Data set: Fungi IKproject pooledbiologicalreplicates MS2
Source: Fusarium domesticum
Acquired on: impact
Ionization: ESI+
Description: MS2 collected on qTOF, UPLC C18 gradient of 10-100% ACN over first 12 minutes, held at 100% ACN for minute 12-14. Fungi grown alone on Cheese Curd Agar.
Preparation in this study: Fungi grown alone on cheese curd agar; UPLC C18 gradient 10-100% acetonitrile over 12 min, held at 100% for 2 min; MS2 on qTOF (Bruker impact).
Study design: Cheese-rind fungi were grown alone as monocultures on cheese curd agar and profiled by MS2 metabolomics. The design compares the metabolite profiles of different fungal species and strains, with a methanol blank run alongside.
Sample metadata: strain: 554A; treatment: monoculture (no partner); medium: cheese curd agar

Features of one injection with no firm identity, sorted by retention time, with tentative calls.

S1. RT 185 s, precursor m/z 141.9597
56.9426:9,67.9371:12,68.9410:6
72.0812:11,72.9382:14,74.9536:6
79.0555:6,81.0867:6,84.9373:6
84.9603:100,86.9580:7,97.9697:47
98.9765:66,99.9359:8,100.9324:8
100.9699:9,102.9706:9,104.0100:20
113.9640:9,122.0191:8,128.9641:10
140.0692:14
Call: Neutral losses: CO2 to 97.9697.

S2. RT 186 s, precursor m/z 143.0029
56.9415:9,59.9341:7,67.9351:6
71.9519:7,73.0648:8 = C4H9O+ loss of Cl2,82.9992:6
84.9605:100 = CH3Cl2+ loss of C3H6O,86.0397:7,97.9701:25
98.9767:31 = C2H5Cl2+ loss of C2H4O,99.0475:7,100.9323:18
101.9536:7,102.9691:8,104.0092:11
106.0051:11,111.1065:7,128.9380:7
129.0132:7,140.0300:8,140.0654:9
141.1122:7
Call: Tentative composition C4H9Cl2O+.
Possible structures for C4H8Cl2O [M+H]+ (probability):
10% Bis(chloroethyl) ether, ClCCOCCCl
90% not listed

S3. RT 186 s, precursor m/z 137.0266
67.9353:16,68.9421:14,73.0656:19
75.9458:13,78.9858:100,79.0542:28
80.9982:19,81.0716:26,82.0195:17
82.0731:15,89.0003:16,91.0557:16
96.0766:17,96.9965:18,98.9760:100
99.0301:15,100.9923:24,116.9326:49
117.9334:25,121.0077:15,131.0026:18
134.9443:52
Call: Tentative composition C4H9O3S+. Much of the strong signal is not assigned to this ion.

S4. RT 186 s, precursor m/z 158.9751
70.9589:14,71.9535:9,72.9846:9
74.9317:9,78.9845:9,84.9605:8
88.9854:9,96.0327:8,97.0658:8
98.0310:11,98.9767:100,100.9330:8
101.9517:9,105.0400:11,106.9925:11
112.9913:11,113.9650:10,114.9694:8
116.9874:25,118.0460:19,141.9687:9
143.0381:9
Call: Unknown.

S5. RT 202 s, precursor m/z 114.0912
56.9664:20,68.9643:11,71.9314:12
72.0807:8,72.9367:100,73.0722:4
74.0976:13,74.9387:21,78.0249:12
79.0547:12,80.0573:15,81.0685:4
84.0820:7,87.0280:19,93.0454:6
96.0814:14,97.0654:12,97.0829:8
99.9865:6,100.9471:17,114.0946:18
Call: Likely formula C6H11NO ([M+H]+, ion C6H12NO+). Much of the strong signal is not assigned to this ion.

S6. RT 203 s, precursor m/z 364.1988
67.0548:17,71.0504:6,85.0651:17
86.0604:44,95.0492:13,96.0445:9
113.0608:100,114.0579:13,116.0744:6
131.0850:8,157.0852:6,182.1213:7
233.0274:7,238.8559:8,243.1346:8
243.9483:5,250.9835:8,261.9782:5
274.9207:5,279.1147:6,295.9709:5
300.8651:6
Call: By mass alone: 113.0608 C6H9O2+, 86.0604 C4H8NO+, 71.0504 C4H7O+, 67.0548 C5H7+.

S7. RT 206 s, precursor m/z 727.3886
67.0538:9 = C5H7+,82.9457:7,86.0604:17 = C4H8NO+
95.0502:9 = C6H7O+,113.0616:100,120.9889:7
131.0829:31 = C5H11N2O2+,157.0824:6,198.1138:8 = C10H16NO3+
225.1254:8 = C11H17N2O3+,226.1198:8 = C10H16N3O3+,243.1350:27
244.1325:13,337.1788:6,355.1868:20
356.1909:8,373.2080:20,467.2465:12 = C17H35N6O9+
582.3187:8,597.3256:9,615.3282:12 = C28H47N4O11+
727.3845:44 = C33H55N6O12+ (precursor)
Call: Ion formula C33H55N6O12+; adduct and structure open.

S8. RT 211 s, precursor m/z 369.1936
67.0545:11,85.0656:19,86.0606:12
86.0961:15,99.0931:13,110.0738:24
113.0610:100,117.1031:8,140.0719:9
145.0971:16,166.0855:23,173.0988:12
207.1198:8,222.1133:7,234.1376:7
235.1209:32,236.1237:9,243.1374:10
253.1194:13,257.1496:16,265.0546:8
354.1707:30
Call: By mass alone: 145.0971 C6H13N2O2+, 140.0719 C7H10NO2+, 117.1031 C5H13N2O+, 113.0610 C6H9O2+, 99.0931 C5H11N2+, 86.0961 C5H12N+, 86.0606 C4H8NO+, 67.0545 C5H7+. Possible markers: 86.0961 (leucine or isoleucine immonium).

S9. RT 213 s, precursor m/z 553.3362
70.0658:15 = C4H8N+,71.0684:5,72.0817:5 = C4H10N+
129.0651:4,147.0772:13 = C5H11N2O3+,157.0871:4 = C8H13O3+
183.1533:6,197.1311:3,211.1439:28 = C11H19N2O2+
212.1492:6,227.0989:3,243.1430:3
244.1300:100 = C10H18N3O4+,245.1342:4,310.2152:6
343.2003:5,345.9497:3,380.0340:3
390.3158:3,390.9308:4,407.2657:4
553.3360:8 = C26H45N6O7+ (precursor)
Call: Tentatively CC(C)CC(N)C(=O)N1CCCC1C(=O)NC(C(=O)N1CCCC1C(=O)NC(CCC(N)=O)C(=O)O)C(C)C or a related isomer (C26H44N6O7, [M+H]+).
Possible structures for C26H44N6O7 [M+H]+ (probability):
50% CC(C)CC(N)C(=O)N1CCCC1C(=O)NC(C(=O)N1CCCC1C(=O)NC(CCC(N)=O)C(=O)O)C(C)C
7% CCC(C)C(N)C(=O)N1CCCC1C(=O)NC(C(=O)N1CCCC1C(=O)NC(CCC(N)=O)C(=O)O)C(C)C (in silico)
43% not listed

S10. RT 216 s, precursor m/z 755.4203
85.0655:5 = C5H9O+,86.0602:12 = C4H8NO+,95.0512:6
113.0606:38 = C6H9O2+,114.0637:5,131.1186:4 = C6H15N2O+
158.1187:13 = C8H16NO2+,198.1136:11 = C10H16NO3+,243.1382:4 = C16H19O2+
243.1710:12 = C12H23N2O3+,271.1666:28,272.1698:4
289.1750:5,355.1980:5,373.2118:5
383.2196:22,384.2216:6,610.3442:9
625.3566:7,643.3671:14,644.3710:5
755.4178:100 = C35H59N6O12+ (precursor)
Call: Tentatively CC(=CC(=O)N(O)CCCC1N=C(O)C(CCCN(O)C(=O)C=C(C)CCOC(=O)C(CCCN(O)C(=O)C=C(C)CCO)N(C)C)N=C1O)CCO (C35H58N6O12, [M+H]+). Class: Carboxylic acids and derivatives.
Possible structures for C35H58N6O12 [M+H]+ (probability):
64% CC(=CC(=O)N(O)CCCC1N=C(O)C(CCCN(O)C(=O)C=C(C)CCOC(=O)C(CCCN(O)C(=O)C=C(C)CCO)N(C)C)N=C1O)CCO
36% not listed

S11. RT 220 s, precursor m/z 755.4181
82.0268:26,86.0549:25,113.0617:28
135.0054:26,226.1536:22 = C9H18N6O+•,243.1687:66
271.1641:58,383.2208:72,384.2119:22
390.8994:26,438.8676:22,439.1245:22
487.0876:22,508.9388:22,516.3142:25
520.0018:31,564.8489:24,610.3606:23
611.3444:22,695.8018:25,695.8515:22
755.4189:100 = C35H59N6O12+ (precursor)
Call: [M+H]+ of C35H58N6O12, probably CC(=CC(=O)N(O)CCCC1N=C(O)C(CCCN(O)C(=O)C=C(C)CCOC(=O)C(CCCN(O)C(=O)C=C(C)CCO)N(C)C)N=C1O)CCO.
Possible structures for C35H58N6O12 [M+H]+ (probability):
72% CC(=CC(=O)N(O)CCCC1N=C(O)C(CCCN(O)C(=O)C=C(C)CCOC(=O)C(CCCN(O)C(=O)C=C(C)CCO)N(C)C)N=C1O)CCO
28% not listed

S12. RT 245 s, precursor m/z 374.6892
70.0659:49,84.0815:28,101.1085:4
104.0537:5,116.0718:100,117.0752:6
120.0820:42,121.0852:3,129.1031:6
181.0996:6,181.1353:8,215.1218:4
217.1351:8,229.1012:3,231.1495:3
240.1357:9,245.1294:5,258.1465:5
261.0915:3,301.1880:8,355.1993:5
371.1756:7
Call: By mass alone: 120.0820 C8H10N+, 116.0718 C5H10NO2+, 84.0815 C5H10N+, 70.0659 C4H8N+. Possible markers: 120.0820 (phenylalanine immonium), 84.0815 (lysine or pipecolate immonium), 70.0659 (proline immonium).

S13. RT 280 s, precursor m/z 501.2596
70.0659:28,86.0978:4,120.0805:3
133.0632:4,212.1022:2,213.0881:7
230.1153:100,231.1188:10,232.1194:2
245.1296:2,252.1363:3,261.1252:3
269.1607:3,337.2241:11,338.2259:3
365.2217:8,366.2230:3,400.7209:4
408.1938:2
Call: Formula candidates: C27H37N2O7+ 0.16. By mass alone: 70.0659 C4H8N+. Possible markers: 70.0659 (proline immonium).

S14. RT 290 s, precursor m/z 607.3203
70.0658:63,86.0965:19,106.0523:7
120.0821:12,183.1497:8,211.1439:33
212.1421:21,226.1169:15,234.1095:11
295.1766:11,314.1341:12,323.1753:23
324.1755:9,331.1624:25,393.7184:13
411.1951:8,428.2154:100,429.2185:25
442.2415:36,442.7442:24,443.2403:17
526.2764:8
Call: By mass alone: 120.0821 C8H10N+, 86.0965 C5H12N+, 70.0658 C4H8N+. Possible markers: 86.0965 (leucine or isoleucine immonium), 70.0658 (proline immonium).

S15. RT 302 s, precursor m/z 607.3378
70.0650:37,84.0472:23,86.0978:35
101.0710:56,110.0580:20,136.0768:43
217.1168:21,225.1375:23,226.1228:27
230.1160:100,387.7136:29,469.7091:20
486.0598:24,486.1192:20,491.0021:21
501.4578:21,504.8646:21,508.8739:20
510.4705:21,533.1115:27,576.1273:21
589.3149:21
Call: By mass alone: 136.0768 C8H10NO+, 101.0710 C4H9N2O+, 86.0978 C5H12N+, 70.0650 C4H8N+. Possible markers: 136.0768 (tyrosine immonium), 86.0978 (leucine or isoleucine immonium), 70.0650 (proline immonium).
